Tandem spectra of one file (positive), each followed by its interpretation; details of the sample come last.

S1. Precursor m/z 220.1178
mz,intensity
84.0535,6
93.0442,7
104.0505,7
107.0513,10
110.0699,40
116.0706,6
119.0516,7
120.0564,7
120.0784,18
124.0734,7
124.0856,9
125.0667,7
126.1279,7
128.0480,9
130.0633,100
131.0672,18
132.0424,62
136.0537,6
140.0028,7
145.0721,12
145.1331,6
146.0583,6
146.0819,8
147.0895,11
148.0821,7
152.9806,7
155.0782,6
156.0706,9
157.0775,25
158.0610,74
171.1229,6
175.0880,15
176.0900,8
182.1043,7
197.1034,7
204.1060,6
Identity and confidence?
[M+H]+ of C9H17NO5, probably pantothenic acid, CC(C)(CO)C(O)C(=O)NCCC(=O)O. A better scan would help confirm this. Elutes at 40 s.
Chance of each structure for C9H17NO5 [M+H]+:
  pantothenic acid, CC(C)(CO)C(O)C(=O)NCCC(=O)O: 0.75
  3-[(2,4-dihydroxy-4-methylpentanoyl)amino]propanoic acid, CC(C)(O)CC(O)C(=O)NCCC(=O)O: 0.03
  not listed: 0.22
Peak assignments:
  104.0505 C7H6N+
  116.0706 C5H10NO2+
  146.0819 C6H12NO3+ (loss of C3H6O2)
  176.0900 C7H14NO4+ (loss of C2H4O)

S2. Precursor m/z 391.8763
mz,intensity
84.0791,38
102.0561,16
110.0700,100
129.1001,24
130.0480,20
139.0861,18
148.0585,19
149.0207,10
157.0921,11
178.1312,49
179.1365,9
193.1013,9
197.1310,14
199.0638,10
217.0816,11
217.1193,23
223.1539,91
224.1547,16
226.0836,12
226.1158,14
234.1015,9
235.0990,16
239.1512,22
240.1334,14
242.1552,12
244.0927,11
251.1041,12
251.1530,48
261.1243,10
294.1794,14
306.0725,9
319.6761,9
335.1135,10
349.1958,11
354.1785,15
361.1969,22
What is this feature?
Fragments with one fitting formula: 102.0561 C4H8NO2+. No confident formula. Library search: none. Elutes at 124 s.

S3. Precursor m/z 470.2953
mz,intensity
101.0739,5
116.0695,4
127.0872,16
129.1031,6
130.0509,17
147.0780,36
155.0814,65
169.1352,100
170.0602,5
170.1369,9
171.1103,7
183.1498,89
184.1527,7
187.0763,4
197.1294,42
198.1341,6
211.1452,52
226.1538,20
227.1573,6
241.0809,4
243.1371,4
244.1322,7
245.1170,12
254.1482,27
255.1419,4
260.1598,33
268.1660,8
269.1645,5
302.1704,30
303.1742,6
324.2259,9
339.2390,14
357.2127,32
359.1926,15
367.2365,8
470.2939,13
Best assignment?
C22H40N5O6+; most likely C22H39N5O6 as [M+H]+. No structure assigned. Elutes at 161 s.
Peak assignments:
  127.0872 C6H11N2O+
  129.1031 C6H13N2O+
  130.0509 C5H8NO3+
  155.0814 C7H11N2O2+
  170.0602 C11H8NO+
  183.1498 C10H19N2O+
  187.0763 C12H11O2+
  197.1294 C10H17N2O2+
  211.1452 C11H19N2O2+
  226.1538 C11H20N3O2+
  241.0809 C10H13N2O5+
  244.1322 C15H18NO2+
  245.1170 C15H17O3+
  254.1482 C12H20N3O3+
  260.1598 C11H22N3O4+
  268.1660 C13H22N3O3+
  302.1704 C13H24N3O5+
  339.2390 C17H31N4O3+
  357.2127 C16H29N4O5+
  359.1926 C15H27N4O6+
  470.2939 C22H40N5O6+ precursor

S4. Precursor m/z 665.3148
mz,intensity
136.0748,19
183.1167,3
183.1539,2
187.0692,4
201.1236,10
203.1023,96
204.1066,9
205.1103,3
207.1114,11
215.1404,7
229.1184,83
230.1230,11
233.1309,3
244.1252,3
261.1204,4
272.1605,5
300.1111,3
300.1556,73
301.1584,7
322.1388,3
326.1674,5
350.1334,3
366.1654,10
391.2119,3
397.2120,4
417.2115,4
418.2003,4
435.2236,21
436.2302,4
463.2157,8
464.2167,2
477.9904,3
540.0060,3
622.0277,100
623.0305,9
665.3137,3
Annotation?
C30H45N6O11+; most likely C30H44N6O11 as [M+H]+. No structure assigned. Elutes at 177 s.
Peak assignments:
  136.0748 C8H10NO+
  201.1236 C9H17N2O3+
  215.1404 C10H19N2O3+
  272.1605 C12H22N3O4+
  300.1556 C13H22N3O5+
  366.1654 C17H24N3O6+
  665.3137 C30H45N6O11+ precursor

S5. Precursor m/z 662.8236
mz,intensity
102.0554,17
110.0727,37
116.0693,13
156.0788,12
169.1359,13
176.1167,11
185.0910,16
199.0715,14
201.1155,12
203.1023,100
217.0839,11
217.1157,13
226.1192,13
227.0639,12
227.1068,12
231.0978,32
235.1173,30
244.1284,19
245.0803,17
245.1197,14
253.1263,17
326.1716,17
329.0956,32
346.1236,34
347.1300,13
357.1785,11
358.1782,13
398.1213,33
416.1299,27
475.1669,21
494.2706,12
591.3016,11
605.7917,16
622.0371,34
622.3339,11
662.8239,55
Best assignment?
Fragments with one fitting formula: 116.0693 C5H10NO2+, 102.0554 C4H8NO2+. No confident formula. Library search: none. Elutes at 198 s.

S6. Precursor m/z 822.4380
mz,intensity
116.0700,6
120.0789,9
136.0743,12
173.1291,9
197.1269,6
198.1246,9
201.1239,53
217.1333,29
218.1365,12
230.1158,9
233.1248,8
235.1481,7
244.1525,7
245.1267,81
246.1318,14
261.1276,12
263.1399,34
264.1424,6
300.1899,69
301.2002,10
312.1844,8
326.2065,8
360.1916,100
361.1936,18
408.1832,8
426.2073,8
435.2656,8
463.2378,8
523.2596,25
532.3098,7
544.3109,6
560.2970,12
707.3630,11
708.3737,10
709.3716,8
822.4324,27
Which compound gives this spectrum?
C42H60N7O10+; most likely C42H59N7O10 as [M+H]+. No structure assigned. Class: Carboxylic acids and derivatives. Elutes at 296 s.
Chance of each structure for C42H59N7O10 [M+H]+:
  CC(C)CC(NC(=O)C(N)CO)C(=O)NC(C(=O)NC(Cc1ccc(O)cc1)C(=O)N1CCCC1C(=O)NC(Cc1ccccc1)C(=O)N1CCCC1C(=O)O)C(C)C (in silico): 0.11
  CCC(C)C(NC(=O)C(N)CO)C(=O)NC(C(=O)NC(Cc1ccc(O)cc1)C(=O)N1CCCC1C(=O)NC(Cc1ccccc1)C(=O)N1CCCC1C(=O)O)C(C)C (in silico): 0.04
  not listed: 0.85
Peak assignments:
  116.0700 C5H10NO2+
  173.1291 C8H17N2O2+
  198.1246 C9H16N3O2+
  201.1239 C9H17N2O3+
  217.1333 C13H17N2O+
  233.1248 C8H17N4O4+
  235.1481 C18H19+
  261.1276 C19H17O+
  263.1399 C14H19N2O3+
  523.2596 C33H35N2O4+
  707.3630 C38H51N4O9+
  822.4324 C42H60N7O10+ precursor

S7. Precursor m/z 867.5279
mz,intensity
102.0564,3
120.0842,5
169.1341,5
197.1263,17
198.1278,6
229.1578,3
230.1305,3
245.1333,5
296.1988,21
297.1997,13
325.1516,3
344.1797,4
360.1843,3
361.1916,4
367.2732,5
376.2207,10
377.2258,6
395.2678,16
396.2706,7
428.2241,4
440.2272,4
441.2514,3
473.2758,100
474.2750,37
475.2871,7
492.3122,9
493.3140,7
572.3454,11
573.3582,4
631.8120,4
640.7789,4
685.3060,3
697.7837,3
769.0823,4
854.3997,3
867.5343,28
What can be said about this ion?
C45H71N8O9+; most likely C45H70N8O9 as [M+H]+. No structure assigned. Elutes at 326 s.
Peak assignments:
  169.1341 C9H17N2O+
  867.5343 C45H71N8O9+ precursor

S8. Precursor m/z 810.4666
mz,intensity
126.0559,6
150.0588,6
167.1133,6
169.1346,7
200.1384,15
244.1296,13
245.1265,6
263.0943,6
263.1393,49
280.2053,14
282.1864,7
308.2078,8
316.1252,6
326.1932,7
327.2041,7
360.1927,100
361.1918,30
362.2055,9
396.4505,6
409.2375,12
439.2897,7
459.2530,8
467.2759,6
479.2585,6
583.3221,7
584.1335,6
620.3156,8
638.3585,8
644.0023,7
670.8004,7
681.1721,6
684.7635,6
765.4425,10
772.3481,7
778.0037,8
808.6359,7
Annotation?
Fragments with one fitting formula: 169.1346 C9H17N2O+, 126.0559 C6H8NO2+. No confident formula. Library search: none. Elutes at 329 s.

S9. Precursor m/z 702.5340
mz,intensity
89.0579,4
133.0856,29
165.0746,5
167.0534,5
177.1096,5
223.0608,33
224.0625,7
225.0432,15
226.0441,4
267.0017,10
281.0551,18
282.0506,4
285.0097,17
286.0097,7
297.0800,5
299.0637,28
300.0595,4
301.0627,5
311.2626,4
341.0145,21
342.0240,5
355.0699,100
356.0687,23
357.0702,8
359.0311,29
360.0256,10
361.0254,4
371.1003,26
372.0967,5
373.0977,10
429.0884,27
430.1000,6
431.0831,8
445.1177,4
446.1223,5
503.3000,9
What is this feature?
Likely siloxane background ion. Elutes at 389 s.

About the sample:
Source: Staphylococcus aureus
MS platform: impact
Study design: Untargeted LC-MS/MS metabolomics of Staphylococcus aureus strains grown in liquid culture in two media, CA-MHB and RPMI with 10% LB. Cultures were sampled at several time points across growth, which supports comparisons of medium and strain.
Time: 2.5 h
Strain: TCH1516
Method: positive polarity, MS2
Medium: RPMI + 10% LB
Study: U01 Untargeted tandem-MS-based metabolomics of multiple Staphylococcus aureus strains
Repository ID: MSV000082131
